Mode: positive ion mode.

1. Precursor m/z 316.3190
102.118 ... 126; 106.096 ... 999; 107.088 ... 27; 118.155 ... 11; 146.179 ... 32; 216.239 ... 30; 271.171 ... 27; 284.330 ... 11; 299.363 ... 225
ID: Ion formula probably C19H42NO2+. A better scan would help confirm this. Some main peaks are unassigned, so the spectrum may be mixed. tR 673 s.

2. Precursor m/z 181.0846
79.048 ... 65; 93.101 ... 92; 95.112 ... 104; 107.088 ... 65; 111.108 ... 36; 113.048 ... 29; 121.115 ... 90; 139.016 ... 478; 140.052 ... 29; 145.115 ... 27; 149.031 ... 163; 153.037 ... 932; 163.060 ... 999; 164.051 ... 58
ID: Ion formula probably C10H13O3+. A better scan would help confirm this. Some main peaks are unassigned, so the spectrum may be mixed. tR 673 s.

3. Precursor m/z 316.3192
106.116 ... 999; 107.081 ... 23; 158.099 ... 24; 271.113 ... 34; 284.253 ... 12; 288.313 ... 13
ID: Ion formula probably C19H42NO2+. A better scan would help confirm this. Some main peaks are unassigned, so the spectrum may be mixed. tR 674 s.

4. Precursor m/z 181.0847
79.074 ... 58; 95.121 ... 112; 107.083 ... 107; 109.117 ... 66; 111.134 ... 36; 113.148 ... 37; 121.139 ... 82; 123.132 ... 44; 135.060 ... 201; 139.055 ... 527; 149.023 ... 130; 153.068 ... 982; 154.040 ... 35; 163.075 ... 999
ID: Ion formula probably C10H13O3+. A better scan would help confirm this. Some main peaks are unassigned, so the spectrum may be mixed. tR 674 s.

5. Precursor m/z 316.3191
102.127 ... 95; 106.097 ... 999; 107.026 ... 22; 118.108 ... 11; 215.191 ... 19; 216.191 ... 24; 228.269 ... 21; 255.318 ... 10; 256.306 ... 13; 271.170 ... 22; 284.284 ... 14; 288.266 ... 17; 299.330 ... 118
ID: Ion formula probably C19H42NO2+. A better scan would help confirm this. Some main peaks are unassigned, so the spectrum may be mixed. tR 675 s.

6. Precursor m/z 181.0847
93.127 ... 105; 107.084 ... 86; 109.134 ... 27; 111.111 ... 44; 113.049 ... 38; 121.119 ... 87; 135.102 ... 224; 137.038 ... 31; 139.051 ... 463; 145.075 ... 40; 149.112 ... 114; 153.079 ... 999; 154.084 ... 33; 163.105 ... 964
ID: Ion formula probably C10H13O3+. A better scan would help confirm this. Some main peaks are unassigned, so the spectrum may be mixed. tR 675 s.

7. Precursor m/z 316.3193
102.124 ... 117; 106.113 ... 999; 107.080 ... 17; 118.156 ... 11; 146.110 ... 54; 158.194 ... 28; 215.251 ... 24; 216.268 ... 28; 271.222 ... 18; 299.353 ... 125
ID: Ion formula probably C19H42NO2+. A better scan would help confirm this. Some main peaks are unassigned, so the spectrum may be mixed. tR 676 s.

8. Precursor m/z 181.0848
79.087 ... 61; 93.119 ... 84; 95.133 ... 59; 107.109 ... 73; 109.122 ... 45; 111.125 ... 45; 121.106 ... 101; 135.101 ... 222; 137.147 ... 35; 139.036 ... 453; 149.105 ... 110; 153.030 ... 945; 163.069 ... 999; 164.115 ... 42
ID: Ion formula probably C10H13O3+. A better scan would help confirm this. Some main peaks are unassigned, so the spectrum may be mixed. tR 676 s.

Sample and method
Source: Homo sapiens
Instrument: LTQ Orbitrap Velos (Thermo Scientific)
Material: maternal plasma
Data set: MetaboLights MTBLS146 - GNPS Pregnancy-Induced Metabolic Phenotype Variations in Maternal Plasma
